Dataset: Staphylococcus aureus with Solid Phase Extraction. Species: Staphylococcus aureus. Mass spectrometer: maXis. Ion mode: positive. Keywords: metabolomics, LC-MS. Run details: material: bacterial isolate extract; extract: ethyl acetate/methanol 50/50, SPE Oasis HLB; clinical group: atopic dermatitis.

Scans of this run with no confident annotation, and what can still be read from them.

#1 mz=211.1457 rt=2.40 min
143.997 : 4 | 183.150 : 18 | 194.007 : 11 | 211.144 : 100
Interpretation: Ion C11H19N2O2+, likely [M+H]+ of C11H18N2O2; structure open. Likely class: Carboxylic acids and derivatives. This scan alone may not settle the call. Confidence 0.79.
Peak assignments: 183.150 C10H19N2O+ (CO lost) | 211.144 precursor
Candidates for C11H18N2O2 [M+H]+, with the chance of each: Cyclo(proline-leucine), CC(C)CC1NC(=O)C2CCCN2C1=O (29%) | other (71%)

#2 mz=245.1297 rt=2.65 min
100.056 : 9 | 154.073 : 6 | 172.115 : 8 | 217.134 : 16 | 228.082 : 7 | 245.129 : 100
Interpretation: The ion is C14H17N2O2+. This scan alone may not settle the call.

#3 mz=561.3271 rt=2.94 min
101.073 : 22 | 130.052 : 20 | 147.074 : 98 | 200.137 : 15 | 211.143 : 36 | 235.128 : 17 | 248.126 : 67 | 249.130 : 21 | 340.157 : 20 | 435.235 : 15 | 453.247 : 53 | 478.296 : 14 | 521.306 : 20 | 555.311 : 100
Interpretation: By mass alone: 147.074 C5H11N2O3+.
